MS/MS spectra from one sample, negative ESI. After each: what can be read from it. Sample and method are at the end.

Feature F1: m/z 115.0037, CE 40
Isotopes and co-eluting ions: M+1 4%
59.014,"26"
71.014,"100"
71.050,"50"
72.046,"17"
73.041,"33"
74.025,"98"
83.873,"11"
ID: [M-H]- of C4H4O4; best candidate, uncertain: Fumaric acid, O=C(O)C=CC(=O)O. Observed at 10.7 min.

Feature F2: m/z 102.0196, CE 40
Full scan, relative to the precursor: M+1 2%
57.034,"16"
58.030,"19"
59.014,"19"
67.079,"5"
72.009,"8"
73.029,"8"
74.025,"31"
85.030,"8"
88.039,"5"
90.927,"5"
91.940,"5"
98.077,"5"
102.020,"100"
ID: [M-H]- of C3H5NO3; best candidate, uncertain: N-formylglycine, O=CNCC(=O)O. Class: Carboxylic acids and derivatives. Observed at 10.7 min.
Annotated peaks: 58.030 = C2H4NO- loss of CO2; 59.014 = C2H3O2- loss of HNCO; 72.009 = C2H2NO2- loss of CH2O; 74.025 = C2H4NO2- loss of CO; 102.020 = precursor
Ranked candidates for C3H5NO3 [M-H]-: N-formylglycine, O=CNCC(=O)O, p=0.69; other, p=0.31

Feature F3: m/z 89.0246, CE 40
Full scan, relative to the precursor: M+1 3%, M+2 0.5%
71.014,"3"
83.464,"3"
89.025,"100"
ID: Composition C3H5O3-; not identified further. May be an in-source fragment. Observed at 10.7 min.
Annotated peaks: 71.014 = C3H3O2- loss of H2O; 89.025 = precursor

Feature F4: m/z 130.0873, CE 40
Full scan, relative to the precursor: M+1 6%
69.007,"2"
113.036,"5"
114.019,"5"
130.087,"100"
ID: Composition C6H12NO2-; not identified further. Observed at 10.7 min.

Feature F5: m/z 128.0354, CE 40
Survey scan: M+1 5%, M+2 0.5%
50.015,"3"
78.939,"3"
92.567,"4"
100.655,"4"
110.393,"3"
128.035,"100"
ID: Tentative composition C5H6NO3-. A better scan would help confirm this. Observed at 10.8 min.

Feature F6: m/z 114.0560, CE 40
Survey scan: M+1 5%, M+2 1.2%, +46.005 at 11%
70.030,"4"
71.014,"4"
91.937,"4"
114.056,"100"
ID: Likely formula C5H9NO2 ([M-H]-, ion C5H8NO2-). Observed at 10.8 min.
Annotated peaks: 70.030 = C3H4NO- loss of C2H4O; 71.014 = C3H3O2- loss of C2H5N; 114.056 = precursor

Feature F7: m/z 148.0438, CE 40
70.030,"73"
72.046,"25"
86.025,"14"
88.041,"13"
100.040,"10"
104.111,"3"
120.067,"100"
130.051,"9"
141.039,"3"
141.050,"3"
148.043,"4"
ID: Composition C5H10NO2S-; not identified further. Class: Carboxylic acids and derivatives. The spectrum may be mixed. Observed at 10.9 min.
Annotated peaks: 70.030 = C3H4NO- loss of C2H6OS; 72.046 = C3H6NO- loss of C2H4OS; 86.025 = C3H4NO2- loss of C2H6S; 88.041 = C3H6NO2- loss of C2H4S; 100.040 = C4H6NO2- loss of CH4S; 148.043 = precursor

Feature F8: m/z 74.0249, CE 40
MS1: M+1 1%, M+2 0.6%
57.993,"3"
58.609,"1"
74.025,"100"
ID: Tentative composition C2H4NO2-. Class: Carboxylic acids and derivatives. A better scan would help confirm this. Observed at 10.9 min.
Annotated peaks: 57.993 = CNO2- loss of CH4; 74.025 = precursor
Ranked candidates for C2H5NO2 [M-H]-: Acetohydroxamic acid, CC(=O)NO, p=0.31; other, p=0.69

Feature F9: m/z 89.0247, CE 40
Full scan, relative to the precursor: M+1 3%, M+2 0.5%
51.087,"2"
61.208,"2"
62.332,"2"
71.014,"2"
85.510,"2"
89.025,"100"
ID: Composition C3H5O3-; not identified further. May be an in-source fragment. Observed at 10.9 min.

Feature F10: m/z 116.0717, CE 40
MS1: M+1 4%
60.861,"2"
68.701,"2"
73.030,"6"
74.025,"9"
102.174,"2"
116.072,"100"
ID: Composition C5H10NO2-; not identified further. Class: Carboxylic acids and derivatives. Observed at 10.9 min.
Annotated peaks: 73.030 = C3H5O2- loss of C2H5N; 74.025 = C2H4NO2- loss of C3H6; 116.072 = precursor

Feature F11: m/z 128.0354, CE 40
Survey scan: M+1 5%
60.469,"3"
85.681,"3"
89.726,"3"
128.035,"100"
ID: Tentative composition C5H6NO3-. A better scan would help confirm this. Observed at 11.0 min.

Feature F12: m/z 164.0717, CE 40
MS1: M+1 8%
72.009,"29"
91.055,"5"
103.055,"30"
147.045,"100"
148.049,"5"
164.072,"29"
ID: [M-H]- of C9H11NO2, probably Phenylalanine, NC(Cc1ccccc1)C(=O)O. Class: Carboxylic acids and derivatives. Observed at 11.0 min.
Annotated peaks: 72.009 = C2H2NO2- loss of C7H8; 91.055 = C7H7- from *Cc1ccccc1; 103.055 = C8H7- loss of CH3NO2; 147.045 = C9H7O2- loss of NH3; 164.072 = precursor
Ranked candidates for C9H11NO2 [M-H]-: Phenylalanine, NC(Cc1ccccc1)C(=O)O, p=0.74; other, p=0.26

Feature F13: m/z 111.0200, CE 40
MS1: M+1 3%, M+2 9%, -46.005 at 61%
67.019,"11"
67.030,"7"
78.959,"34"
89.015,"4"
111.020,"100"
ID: Composition C4H3N2O2-; not identified further. Observed at 11.1 min.

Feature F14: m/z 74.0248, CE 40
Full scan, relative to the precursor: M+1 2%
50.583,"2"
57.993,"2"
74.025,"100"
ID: Composition C2H4NO2-; not identified further. May be an in-source fragment. Observed at 11.1 min.
Annotated peaks: 57.993 = CNO2- loss of CH4; 74.025 = precursor

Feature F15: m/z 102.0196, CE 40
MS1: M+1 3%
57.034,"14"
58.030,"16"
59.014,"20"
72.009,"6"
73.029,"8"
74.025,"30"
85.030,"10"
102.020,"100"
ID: [M-H]- of C3H5NO3; best candidate, uncertain: N-formylglycine, O=CNCC(=O)O. Class: Carboxylic acids and derivatives. Observed at 11.1 min.
Annotated peaks: 58.030 = C2H4NO- loss of CO2; 59.014 = C2H3O2- loss of HNCO; 72.009 = C2H2NO2- loss of CH2O; 74.025 = C2H4NO2- loss of CO; 102.020 = precursor
Ranked candidates for C3H5NO3 [M-H]-: N-formylglycine, O=CNCC(=O)O, p=0.70; other, p=0.30

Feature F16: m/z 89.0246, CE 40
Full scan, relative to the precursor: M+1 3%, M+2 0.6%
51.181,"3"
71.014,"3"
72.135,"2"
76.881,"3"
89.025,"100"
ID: Composition C3H5O3-; not identified further. May be an in-source fragment. Observed at 11.1 min.

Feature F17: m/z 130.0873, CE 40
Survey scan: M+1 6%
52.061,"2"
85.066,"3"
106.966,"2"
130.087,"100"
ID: Composition C6H12NO2-; not identified further. Observed at 11.1 min.

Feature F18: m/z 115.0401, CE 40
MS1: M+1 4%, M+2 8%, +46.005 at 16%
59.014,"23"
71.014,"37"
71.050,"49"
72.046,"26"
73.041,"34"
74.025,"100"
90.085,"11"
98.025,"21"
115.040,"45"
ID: Composition C5H7O3-; not identified further. Observed at 11.2 min.

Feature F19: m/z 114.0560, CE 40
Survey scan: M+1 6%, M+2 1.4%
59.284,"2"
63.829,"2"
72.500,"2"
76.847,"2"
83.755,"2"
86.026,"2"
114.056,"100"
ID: Tentative composition C5H8NO2-. A better scan would help confirm this. Observed at 11.2 min.

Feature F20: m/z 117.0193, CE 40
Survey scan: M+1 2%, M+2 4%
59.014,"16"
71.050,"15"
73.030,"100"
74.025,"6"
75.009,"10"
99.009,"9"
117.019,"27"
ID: [M-H]- of C4H6O4, probably Succinic acid, O=C(O)CCC(=O)O. Observed at 11.3 min.
Annotated peaks: 59.014 = C2H3O2- acetate or sugar cross-ring ion; 73.030 = C3H5O2- loss of CO2; 75.009 = C2H3O3- loss of C2H2O; 99.009 = C4H3O3- loss of H2O; 117.019 = precursor
Ranked candidates for C4H6O4 [M-H]-: Succinic acid, O=C(O)CCC(=O)O, p=0.77; other, p=0.23

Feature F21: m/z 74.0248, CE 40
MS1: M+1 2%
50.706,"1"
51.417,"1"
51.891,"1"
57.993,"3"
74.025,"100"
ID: Composition C2H4NO2-; not identified further. A better scan would help confirm this. Observed at 11.3 min.

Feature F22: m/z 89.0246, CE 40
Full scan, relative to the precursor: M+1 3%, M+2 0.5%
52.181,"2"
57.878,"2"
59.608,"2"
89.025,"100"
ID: Composition C3H5O3-; not identified further. May be an in-source fragment. Observed at 11.3 min.

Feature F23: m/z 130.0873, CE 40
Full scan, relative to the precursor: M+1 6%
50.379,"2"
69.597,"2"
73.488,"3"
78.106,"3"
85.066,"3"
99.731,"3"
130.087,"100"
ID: Composition C6H12NO2-; not identified further. A better scan would help confirm this. Observed at 11.3 min.

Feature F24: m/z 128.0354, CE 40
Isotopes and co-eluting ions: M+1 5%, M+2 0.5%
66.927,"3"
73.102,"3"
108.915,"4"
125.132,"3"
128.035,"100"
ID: Tentative composition C5H6NO3-. Observed at 11.4 min.

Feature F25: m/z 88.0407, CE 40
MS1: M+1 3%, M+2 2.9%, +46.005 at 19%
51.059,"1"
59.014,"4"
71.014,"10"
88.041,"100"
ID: Tentatively beta-Alanine, NCCC(=O)O or a related isomer (C3H7NO2, [M-H]-). Observed at 11.4 min.
Annotated peaks: 59.014 = C2H3O2- loss of CH3N; 71.014 = C3H3O2- loss of NH3; 88.041 = precursor
Ranked candidates for C3H7NO2 [M-H]-: Alanine, CC(N)C(=O)O, p=0.30; beta-Alanine, NCCC(=O)O, p=0.30; Lactamide, CC(O)C(N)=O, p=0.04; other, p=0.36

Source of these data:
Organism or sample type: Mus musculus
Mass spectrometer: Thermo Q Exactive Orbitrap
Extract: 80% methanol
Material: T cells
Sample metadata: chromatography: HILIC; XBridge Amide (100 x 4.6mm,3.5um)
